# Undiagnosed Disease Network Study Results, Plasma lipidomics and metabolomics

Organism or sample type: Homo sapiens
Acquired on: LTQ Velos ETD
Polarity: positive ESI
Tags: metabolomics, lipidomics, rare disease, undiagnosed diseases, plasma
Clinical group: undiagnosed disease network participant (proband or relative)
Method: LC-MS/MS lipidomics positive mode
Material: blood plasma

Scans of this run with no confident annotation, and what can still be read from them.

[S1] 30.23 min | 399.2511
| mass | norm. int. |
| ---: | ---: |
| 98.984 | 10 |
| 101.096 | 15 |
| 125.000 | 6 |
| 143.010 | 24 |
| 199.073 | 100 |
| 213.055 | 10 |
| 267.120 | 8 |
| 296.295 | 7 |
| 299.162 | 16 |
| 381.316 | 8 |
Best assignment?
[M+H]+ of C18H39O7P, probably Tri(butoxyethyl)phosphate, CCCCOCCOP(=O)(OCCOCCCC)OCCOCCCC. Class: Organic phosphoric acids and derivatives.
Candidates for C18H39O7P [M+H]+, with the chance of each: Tri(butoxyethyl)phosphate, CCCCOCCOP(=O)(OCCOCCCC)OCCOCCCC: 89% | other: 11%
Peaks: m/z 299.162 C12H28O6P+ | m/z 199.073 C6H16O5P+ | m/z 143.010 C2H8O5P+ | m/z 125.000 C2H6O4P+ | m/z 101.096 C6H13O+ | m/z 98.984 H4O4P+

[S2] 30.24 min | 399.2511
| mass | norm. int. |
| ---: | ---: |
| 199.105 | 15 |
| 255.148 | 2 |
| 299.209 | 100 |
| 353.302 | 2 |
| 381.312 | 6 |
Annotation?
Ion formula C18H40O7P+; adduct and structure open. This scan alone may not settle the call.

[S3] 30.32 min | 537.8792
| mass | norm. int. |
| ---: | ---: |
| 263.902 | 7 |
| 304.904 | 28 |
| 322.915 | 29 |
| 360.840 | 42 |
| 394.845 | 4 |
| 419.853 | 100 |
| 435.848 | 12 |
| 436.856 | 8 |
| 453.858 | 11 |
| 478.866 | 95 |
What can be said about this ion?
Likely inorganic or metal-containing ion.

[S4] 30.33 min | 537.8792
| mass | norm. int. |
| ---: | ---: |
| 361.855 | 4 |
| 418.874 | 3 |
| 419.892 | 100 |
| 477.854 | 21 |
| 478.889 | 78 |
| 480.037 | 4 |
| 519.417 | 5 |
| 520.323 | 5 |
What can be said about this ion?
Likely inorganic or metal-containing ion.

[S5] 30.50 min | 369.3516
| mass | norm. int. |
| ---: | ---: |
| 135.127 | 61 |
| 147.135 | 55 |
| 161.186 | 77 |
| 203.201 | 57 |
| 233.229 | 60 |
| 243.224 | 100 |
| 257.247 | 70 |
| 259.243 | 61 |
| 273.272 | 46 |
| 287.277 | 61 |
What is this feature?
Best ion formula, uncertain: C27H45+. This scan alone may not settle the call. Some main peaks are unassigned, so the spectrum may be mixed.

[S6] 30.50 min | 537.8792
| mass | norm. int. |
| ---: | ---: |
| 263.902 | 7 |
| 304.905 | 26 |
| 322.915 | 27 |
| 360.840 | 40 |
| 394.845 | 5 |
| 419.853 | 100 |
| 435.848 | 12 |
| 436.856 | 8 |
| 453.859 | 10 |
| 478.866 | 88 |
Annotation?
Likely inorganic or metal-containing ion.

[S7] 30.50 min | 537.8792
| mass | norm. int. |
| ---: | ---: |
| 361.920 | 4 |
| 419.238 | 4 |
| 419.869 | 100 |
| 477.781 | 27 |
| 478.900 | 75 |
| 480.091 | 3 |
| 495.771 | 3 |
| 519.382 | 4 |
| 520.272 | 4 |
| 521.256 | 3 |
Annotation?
Likely inorganic or metal-containing ion. This scan alone may not settle the call.

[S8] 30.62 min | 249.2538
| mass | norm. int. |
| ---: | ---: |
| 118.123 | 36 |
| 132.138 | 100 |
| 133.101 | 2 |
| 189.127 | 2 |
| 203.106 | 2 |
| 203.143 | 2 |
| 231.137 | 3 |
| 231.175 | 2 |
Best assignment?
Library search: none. No confident formula. Low-mass fragments fit 132.138 C7H18NO+, 118.123 C6H16NO+.
